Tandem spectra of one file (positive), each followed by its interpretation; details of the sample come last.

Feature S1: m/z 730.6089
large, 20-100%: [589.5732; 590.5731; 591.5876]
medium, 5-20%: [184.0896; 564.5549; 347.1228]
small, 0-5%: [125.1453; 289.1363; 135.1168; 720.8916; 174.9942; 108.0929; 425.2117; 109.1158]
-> Ranked ion formulas (unconfirmed): C42H85NO6P+ (72% of fragment height). Under C42H85NO6P+: fragments: 589.5732 C36H78O3P+, 564.5549 C40H70N+, 135.1168 C10H15+. Observed at 19.2 min.

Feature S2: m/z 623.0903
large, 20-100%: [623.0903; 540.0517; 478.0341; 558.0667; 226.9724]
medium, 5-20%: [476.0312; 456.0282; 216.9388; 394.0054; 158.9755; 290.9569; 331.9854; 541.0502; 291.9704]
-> Ranked ion formulas (unconfirmed): C18H29N2O18P2+ (96% of fragment height). Observed at 20.1 min.

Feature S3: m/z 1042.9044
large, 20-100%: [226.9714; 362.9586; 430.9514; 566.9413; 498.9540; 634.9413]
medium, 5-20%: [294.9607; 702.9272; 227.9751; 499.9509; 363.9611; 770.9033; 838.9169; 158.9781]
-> Tentative composition C63H121NNaO8+. Another ion of the same compound would help confirm this. Some main peaks are unassigned, so the spectrum may be mixed. Observed at 20.3 min.

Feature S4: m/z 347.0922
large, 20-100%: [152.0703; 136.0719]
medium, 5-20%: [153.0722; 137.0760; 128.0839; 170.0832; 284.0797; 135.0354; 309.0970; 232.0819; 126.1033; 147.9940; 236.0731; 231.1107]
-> Unknown. Observed at 18.3 min.

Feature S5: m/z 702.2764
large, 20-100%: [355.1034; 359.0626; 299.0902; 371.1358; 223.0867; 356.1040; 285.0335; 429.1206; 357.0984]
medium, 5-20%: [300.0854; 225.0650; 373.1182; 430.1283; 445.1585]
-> Reads as siloxane background ion. This scan alone may not settle the call. Estimated probability 0.66. Observed at 12.8 min.

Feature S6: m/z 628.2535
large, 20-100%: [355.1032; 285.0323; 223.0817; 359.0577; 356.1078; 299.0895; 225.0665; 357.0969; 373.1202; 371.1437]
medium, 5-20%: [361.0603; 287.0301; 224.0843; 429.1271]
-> Reads as siloxane background ion. This scan alone may not settle the call. Estimated probability 0.62. Observed at 12.4 min.

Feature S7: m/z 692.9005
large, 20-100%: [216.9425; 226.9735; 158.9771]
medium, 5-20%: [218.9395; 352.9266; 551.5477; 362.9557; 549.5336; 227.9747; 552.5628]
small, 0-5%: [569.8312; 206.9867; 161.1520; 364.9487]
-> Reads as inorganic or metal-containing ion. This scan alone may not settle the call. Estimated probability 0.70. Observed at 20.4 min.

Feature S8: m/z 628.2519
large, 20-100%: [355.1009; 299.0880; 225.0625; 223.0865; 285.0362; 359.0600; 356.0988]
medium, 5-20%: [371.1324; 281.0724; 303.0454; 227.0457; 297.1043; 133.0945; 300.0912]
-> Reads as siloxane background ion. This scan alone may not settle the call. Estimated probability 0.78. Observed at 12.3 min.

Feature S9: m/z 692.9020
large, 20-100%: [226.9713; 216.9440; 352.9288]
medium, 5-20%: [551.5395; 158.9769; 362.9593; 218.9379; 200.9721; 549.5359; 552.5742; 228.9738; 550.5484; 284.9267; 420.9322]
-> Reads as inorganic or metal-containing ion. This scan alone may not settle the call. Estimated probability 0.72. Observed at 20.4 min.

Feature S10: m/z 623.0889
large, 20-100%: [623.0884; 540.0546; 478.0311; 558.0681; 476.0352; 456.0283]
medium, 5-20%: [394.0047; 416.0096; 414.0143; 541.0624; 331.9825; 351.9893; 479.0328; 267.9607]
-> Ranked ion formulas (unconfirmed): C18H29N2O18P2+ (100% of fragment height). Observed at 14.4 min.

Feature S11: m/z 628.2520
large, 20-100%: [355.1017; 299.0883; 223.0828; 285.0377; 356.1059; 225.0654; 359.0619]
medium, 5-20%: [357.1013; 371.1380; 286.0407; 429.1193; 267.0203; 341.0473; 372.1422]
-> Reads as siloxane background ion. This scan alone may not settle the call. Estimated probability 0.90. Observed at 12.4 min.

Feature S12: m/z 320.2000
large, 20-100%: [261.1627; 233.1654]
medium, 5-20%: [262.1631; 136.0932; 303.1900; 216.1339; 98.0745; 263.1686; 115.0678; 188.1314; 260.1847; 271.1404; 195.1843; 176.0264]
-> Ranked ion formulas (unconfirmed): C15H31NO4P+ (57% of fragment height). Observed at 6.1 min.

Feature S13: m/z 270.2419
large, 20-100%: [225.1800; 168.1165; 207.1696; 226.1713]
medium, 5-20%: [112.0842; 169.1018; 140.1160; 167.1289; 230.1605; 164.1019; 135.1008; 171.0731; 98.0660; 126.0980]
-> Tentative composition C16H32NO2+. This scan alone may not settle the call. Some main peaks are unassigned, so the spectrum may be mixed. Observed at 12.4 min.

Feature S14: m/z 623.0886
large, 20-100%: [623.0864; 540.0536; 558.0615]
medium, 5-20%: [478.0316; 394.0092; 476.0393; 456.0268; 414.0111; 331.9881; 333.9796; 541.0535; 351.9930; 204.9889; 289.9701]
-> Ranked ion formulas (unconfirmed): C18H29N2O18P2+ (97% of fragment height). Observed at 12.8 min.

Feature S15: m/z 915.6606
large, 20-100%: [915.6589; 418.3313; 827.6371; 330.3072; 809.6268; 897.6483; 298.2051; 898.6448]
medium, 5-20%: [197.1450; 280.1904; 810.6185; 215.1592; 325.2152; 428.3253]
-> Precursor loses H2O to 897.6483. Observed at 11.4 min.

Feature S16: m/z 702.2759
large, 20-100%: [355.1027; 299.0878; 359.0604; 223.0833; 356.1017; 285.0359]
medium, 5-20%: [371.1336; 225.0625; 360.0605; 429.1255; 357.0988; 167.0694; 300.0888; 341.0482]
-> Reads as siloxane background ion. This scan alone may not settle the call. Estimated probability 0.84. Observed at 12.9 min.

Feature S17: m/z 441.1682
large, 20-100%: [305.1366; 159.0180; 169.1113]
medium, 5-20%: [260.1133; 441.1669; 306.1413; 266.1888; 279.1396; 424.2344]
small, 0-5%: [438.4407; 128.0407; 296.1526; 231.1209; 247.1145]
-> No confident match or formula. Observed at 18.8 min.

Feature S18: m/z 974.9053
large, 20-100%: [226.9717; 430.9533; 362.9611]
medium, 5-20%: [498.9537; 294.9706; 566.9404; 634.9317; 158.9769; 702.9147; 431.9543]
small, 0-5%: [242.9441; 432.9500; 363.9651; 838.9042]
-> Tentative composition C62H120NO6+. This scan alone may not settle the call. Some main peaks are unassigned, so the spectrum may be mixed. Observed at 20.3 min.

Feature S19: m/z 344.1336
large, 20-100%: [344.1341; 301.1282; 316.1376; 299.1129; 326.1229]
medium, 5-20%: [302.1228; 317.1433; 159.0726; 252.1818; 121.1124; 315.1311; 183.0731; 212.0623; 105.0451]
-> Precursor loses H2O to 326.1229, CO to 316.1376, HNCO to 301.1282, CH3NO to 299.1129. Observed at 18.8 min.

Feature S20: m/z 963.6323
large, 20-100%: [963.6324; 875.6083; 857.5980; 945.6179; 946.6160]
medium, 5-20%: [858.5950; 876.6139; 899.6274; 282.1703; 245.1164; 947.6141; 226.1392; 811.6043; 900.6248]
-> Precursor loses H2O to 945.6179. Observed at 10.7 min.

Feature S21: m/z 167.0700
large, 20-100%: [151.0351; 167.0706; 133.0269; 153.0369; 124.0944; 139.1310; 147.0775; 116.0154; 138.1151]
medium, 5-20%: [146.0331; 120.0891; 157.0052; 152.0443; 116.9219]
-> Tentative composition C9H11O3+. This scan alone may not settle the call. Some main peaks are unassigned, so the spectrum may be mixed. Observed at 18.3 min.

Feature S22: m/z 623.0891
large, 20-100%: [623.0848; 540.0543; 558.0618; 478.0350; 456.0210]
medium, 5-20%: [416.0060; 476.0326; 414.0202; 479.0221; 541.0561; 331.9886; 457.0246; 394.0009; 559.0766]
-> Ranked ion formulas (unconfirmed): C18H29N2O18P2+ (100% of fragment height). Precursor loses CH2O2 + H2O to 559.0766. Observed at 13.4 min.

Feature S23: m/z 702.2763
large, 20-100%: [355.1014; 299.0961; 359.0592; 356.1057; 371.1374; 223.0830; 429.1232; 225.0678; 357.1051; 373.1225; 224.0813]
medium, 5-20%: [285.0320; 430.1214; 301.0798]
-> Reads as siloxane background ion. This scan alone may not settle the call. Estimated probability 0.68. Observed at 12.8 min.

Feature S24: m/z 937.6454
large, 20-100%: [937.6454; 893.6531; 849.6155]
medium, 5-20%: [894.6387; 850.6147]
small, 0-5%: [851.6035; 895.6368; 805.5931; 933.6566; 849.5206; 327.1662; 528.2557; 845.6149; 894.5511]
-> Precursor loses C2H2O to 895.6368, HNCO to 894.6387, CO2 to 893.6531. Observed at 11.4 min.

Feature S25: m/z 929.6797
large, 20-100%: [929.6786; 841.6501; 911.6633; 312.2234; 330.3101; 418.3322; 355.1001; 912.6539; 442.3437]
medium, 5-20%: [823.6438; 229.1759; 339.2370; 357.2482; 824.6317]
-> Precursor loses NH3 to 912.6539, H2O to 911.6633. Observed at 11.6 min.

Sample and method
Source given for the study: Colostethus panamansis
MS platform: maXis
Extract: ethyl acetate
Setting: dorsal skin
Medium: R2A broth
Study: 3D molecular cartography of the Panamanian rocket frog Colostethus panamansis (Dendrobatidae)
